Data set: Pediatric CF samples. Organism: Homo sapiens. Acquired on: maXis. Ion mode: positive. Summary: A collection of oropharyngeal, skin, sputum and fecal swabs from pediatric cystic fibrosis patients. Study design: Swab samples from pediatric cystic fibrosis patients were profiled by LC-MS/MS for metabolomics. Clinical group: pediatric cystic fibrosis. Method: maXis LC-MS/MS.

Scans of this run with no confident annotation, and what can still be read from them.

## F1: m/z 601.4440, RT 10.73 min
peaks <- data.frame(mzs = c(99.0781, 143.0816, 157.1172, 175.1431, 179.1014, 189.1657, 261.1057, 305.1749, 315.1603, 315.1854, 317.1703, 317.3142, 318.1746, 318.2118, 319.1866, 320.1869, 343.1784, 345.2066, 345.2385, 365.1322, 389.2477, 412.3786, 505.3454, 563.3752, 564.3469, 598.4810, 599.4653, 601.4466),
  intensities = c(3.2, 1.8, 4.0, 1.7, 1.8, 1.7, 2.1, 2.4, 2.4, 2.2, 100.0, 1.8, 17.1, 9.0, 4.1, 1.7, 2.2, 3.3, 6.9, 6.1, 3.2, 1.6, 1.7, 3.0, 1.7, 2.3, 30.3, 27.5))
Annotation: Best ion formula, uncertain: C37H61O6+. A better scan would help confirm this. Some main peaks are unassigned, so the spectrum may be mixed.

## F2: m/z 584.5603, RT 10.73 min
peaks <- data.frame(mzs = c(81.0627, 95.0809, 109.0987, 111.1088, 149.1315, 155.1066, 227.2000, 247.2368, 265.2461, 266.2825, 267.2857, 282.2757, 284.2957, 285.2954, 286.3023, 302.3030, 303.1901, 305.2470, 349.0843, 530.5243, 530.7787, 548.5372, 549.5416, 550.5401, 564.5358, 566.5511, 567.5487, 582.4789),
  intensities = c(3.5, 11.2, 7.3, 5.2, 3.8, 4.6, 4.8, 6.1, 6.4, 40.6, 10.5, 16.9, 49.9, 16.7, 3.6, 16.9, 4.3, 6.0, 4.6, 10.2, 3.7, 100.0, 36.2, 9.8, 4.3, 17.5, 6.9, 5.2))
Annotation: Best ion formula, uncertain: C36H74NO4+. A better scan would help confirm this.
Peaks: m/z 155.1066 C9H15O2+ | m/z 227.2000 C14H27O2+ | m/z 266.2825 C18H36N+ | m/z 302.3030 C18H40NO2+ | m/z 305.2470 C20H33O2+ | m/z 548.5372 C36H70NO2+ (2 H2O lost) | m/z 566.5511 C36H72NO3+ (H2O lost)

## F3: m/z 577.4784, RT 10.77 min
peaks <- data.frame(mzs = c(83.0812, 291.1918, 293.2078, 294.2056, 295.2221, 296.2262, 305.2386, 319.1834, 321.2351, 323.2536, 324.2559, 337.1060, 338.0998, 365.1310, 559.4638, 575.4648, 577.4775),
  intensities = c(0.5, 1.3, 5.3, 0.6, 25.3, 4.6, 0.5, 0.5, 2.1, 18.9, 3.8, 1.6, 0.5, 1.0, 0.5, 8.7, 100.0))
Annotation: C34H66NaO5+; most likely C34H66O5 as [M+Na]+. No structure assigned.
Peaks: m/z 291.1918 C16H28NaO3+ | m/z 293.2078 C16H30NaO3+ | m/z 295.2221 C16H32NaO3+ | m/z 323.2536 C18H36NaO3+ | m/z 577.4775 C34H66NaO5+ precursor

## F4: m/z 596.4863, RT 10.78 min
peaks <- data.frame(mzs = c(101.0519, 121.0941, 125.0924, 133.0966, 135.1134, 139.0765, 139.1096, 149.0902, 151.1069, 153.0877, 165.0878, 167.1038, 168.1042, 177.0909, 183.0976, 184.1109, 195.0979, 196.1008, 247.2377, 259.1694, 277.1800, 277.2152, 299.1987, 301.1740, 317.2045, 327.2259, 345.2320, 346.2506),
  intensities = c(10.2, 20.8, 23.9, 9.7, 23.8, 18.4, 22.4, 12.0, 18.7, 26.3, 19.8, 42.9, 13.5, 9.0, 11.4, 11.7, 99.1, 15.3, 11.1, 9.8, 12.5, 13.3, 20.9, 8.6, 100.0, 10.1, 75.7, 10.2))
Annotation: Composition C35H66NO6+; not identified further. A better scan would help confirm this. Some main peaks are unassigned, so the spectrum may be mixed.

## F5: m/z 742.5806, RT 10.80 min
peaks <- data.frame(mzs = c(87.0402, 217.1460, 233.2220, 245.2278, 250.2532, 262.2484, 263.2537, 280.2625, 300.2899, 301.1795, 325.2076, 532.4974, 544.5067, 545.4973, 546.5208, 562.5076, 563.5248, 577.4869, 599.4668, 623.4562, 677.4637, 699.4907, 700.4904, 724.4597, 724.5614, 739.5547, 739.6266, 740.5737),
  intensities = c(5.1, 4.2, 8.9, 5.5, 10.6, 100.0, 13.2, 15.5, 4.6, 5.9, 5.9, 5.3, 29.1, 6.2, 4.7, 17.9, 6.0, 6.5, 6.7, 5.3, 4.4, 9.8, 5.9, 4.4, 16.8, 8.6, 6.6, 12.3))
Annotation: Composition C42H80NO9+; not identified further.

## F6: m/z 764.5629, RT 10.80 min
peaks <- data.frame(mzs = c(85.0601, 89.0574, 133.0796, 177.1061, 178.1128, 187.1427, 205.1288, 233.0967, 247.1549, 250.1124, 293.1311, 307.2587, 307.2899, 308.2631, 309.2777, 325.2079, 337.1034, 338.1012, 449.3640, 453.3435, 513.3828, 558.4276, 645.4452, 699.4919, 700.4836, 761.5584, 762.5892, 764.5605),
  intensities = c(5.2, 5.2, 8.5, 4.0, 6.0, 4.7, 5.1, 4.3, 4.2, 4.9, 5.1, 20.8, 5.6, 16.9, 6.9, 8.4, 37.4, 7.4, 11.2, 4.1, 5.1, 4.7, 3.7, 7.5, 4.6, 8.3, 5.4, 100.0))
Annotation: Composition C42H79NNaO9+; not identified further. This ion alone may not settle the call.

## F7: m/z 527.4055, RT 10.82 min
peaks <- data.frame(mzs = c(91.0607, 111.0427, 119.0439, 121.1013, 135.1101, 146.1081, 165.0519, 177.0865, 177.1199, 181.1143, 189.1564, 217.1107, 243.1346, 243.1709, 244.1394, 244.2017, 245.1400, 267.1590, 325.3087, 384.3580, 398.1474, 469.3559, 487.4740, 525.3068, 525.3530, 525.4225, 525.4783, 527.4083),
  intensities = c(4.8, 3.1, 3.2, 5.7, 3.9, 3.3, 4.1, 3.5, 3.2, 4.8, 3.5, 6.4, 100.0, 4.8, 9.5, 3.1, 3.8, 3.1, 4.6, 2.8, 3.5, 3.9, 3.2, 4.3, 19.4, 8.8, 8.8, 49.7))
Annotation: Best ion formula, uncertain: C32H56NaO4+. This ion alone may not settle the call.
Peaks: m/z 121.1013 C9H13+ | m/z 165.0519 C7H10NaO3+ | m/z 243.1346 C14H20NaO2+ | m/z 243.1709 C15H24NaO+ | m/z 325.3087 C21H41O2+ | m/z 527.4083 C32H56NaO4+ precursor

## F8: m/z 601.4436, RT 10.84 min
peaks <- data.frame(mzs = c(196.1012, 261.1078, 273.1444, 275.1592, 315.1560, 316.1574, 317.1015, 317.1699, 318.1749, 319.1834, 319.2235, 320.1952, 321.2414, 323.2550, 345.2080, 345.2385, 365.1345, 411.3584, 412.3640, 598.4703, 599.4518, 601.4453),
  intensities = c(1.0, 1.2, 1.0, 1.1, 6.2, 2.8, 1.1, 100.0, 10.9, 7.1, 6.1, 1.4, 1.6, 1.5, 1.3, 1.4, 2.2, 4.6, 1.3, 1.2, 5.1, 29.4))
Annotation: Best ion formula, uncertain: C37H61O6+. A better scan would help confirm this. Some main peaks are unassigned, so the spectrum may be mixed.

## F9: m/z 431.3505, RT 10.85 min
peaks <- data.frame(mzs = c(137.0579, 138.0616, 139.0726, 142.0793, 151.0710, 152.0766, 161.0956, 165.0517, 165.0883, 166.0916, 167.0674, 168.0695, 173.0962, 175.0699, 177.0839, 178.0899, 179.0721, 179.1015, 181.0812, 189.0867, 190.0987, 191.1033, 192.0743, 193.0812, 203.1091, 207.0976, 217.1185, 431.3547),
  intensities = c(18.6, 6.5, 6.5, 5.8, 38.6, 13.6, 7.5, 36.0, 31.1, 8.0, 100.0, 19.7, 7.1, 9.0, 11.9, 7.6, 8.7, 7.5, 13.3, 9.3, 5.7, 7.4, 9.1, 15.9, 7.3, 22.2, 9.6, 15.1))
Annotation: Best ion formula, uncertain: C28H47O3+. A better scan would help confirm this. Some main peaks are unassigned, so the spectrum may be mixed.

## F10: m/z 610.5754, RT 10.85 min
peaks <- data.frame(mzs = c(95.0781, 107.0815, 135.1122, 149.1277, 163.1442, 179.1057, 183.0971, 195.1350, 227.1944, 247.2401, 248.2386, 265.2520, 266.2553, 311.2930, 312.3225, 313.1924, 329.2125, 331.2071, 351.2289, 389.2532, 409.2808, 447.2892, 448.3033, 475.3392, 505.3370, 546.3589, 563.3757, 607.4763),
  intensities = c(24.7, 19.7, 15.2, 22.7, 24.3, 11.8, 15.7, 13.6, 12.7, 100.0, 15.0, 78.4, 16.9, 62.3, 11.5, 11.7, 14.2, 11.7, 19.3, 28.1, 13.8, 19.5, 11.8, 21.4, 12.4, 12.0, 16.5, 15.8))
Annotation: Tentatively 2-[(Z)-octadec-9-enoyl]oxyicosanoic acid, CCCCCCCCC=CCCCCCCCC(=O)OC(CCCCCCCCCCCCCCCCCC)C(=O)O or a related isomer (C38H72O4, [M+NH4]+).

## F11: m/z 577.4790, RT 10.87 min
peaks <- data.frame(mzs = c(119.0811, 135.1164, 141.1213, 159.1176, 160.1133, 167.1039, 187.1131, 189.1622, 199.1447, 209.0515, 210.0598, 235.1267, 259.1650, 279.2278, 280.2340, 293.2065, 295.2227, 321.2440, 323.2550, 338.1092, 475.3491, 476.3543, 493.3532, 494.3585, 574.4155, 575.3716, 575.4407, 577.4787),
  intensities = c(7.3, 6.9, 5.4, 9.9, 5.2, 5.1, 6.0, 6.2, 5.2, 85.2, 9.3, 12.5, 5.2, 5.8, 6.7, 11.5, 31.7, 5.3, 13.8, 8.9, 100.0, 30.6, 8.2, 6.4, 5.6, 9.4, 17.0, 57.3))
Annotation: Best ion formula, uncertain: C34H66NaO5+. A better scan would help confirm this. Some main peaks are unassigned, so the spectrum may be mixed.

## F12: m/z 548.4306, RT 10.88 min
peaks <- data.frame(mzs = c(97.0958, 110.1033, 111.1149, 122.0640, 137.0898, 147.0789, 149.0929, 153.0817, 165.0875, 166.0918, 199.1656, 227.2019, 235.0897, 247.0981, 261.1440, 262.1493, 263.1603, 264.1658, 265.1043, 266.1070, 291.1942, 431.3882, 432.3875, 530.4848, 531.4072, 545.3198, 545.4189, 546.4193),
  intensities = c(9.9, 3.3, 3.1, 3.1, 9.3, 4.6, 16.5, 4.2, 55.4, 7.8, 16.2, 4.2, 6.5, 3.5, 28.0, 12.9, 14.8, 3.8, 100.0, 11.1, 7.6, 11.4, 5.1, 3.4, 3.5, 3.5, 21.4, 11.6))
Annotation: Best ion formula, uncertain: C33H58NO5+. This ion alone may not settle the call. Some main peaks are unassigned, so the spectrum may be mixed.

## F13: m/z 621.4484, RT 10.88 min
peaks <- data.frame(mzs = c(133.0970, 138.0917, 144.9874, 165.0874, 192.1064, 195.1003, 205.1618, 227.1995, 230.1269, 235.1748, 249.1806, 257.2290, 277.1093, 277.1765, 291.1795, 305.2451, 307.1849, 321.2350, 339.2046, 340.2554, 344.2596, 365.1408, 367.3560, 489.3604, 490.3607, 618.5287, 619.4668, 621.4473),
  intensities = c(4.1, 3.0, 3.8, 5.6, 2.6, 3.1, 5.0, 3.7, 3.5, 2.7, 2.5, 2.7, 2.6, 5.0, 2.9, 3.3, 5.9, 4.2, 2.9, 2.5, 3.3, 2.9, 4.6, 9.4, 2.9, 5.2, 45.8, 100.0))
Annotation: Best ion formula, uncertain: C38H62NaO5+. This ion alone may not settle the call.

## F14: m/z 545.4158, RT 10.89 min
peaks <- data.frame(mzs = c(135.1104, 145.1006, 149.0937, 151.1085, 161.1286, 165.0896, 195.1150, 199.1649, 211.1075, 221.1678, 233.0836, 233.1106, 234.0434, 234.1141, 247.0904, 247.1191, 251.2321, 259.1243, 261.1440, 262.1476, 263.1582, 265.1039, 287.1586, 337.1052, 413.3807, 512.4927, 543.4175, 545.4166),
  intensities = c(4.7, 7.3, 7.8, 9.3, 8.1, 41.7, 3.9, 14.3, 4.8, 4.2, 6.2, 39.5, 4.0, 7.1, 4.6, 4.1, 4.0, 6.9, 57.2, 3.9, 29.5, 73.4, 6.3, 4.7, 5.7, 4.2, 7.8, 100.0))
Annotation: C32H58NaO5+; most likely C32H58O5 as [M+Na]+. No structure assigned. A better scan would help confirm this.
Peaks: m/z 145.1006 C11H13+ | m/z 149.0937 C8H14NaO+ | m/z 151.1085 C8H16NaO+ | m/z 165.0896 C10H13O2+ | m/z 261.1440 C14H22NaO3+ | m/z 265.1039 C12H18NaO5+ | m/z 545.4166 C32H58NaO5+ precursor

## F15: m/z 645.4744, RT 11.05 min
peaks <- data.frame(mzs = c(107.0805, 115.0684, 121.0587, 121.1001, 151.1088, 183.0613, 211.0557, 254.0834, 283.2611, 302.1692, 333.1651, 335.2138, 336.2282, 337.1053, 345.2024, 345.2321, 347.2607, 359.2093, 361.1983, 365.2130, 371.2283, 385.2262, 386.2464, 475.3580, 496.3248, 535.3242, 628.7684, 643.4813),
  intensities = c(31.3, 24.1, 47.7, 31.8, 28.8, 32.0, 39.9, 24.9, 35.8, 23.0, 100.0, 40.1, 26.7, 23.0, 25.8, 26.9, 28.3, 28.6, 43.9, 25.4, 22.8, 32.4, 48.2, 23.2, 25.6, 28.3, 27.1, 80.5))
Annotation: By mass alone: 121.1001 C9H13+, 107.0805 C3H11N2O2+. No confident formula. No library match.

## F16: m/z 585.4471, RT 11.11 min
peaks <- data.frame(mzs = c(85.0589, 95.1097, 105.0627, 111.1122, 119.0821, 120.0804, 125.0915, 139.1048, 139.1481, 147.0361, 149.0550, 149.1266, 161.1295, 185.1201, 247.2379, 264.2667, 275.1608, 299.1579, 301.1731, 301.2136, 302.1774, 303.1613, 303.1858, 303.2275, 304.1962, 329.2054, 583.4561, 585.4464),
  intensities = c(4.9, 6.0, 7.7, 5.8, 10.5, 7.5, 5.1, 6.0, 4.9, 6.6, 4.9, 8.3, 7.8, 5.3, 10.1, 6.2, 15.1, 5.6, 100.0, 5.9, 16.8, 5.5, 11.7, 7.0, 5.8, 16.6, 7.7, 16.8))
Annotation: Best ion formula, uncertain: C37H61O5+. A better scan would help confirm this. Some main peaks are unassigned, so the spectrum may be mixed.

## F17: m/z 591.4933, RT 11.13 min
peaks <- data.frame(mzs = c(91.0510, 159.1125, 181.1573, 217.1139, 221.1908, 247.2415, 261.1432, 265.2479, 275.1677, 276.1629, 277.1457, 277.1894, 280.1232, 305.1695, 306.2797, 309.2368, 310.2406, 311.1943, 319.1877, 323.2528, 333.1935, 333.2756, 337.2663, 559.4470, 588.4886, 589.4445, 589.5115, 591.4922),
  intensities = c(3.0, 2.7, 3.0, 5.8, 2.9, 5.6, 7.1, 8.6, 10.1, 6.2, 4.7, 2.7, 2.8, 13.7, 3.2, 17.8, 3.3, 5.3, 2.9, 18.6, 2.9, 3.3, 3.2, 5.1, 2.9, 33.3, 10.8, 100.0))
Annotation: By mass alone: 159.1125 C7H15N2O2+. No confident formula. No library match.

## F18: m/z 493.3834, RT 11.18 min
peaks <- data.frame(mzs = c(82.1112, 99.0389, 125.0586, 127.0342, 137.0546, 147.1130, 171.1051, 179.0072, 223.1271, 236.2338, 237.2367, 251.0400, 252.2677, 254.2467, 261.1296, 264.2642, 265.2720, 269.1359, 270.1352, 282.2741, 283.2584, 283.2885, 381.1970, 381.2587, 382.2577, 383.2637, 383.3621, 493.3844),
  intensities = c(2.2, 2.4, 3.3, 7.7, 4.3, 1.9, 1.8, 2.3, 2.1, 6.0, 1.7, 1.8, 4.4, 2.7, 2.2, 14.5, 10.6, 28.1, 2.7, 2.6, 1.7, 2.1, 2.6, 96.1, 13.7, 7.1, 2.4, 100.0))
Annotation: C28H54NaO5+; most likely C28H54O5 as [M+Na]+. No structure assigned. A better scan would help confirm this.
Peaks: m/z 269.1359 C12H22NaO5+ | m/z 381.2587 C20H38NaO5+ | m/z 493.3844 C28H54NaO5+ precursor

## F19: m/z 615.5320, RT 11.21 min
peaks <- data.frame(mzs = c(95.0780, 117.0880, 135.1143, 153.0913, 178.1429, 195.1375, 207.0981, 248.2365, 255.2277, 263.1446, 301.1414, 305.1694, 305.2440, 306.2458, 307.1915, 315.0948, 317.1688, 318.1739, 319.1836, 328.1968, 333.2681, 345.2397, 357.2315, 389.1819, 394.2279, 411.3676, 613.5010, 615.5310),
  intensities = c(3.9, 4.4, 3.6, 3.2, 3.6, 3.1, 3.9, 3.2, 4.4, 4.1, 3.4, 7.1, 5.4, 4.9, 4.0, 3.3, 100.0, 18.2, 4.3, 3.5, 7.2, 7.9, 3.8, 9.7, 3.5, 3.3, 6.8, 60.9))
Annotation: Best ion formula, uncertain: C38H72NaO4+. A better scan would help confirm this. Some main peaks are unassigned, so the spectrum may be mixed.
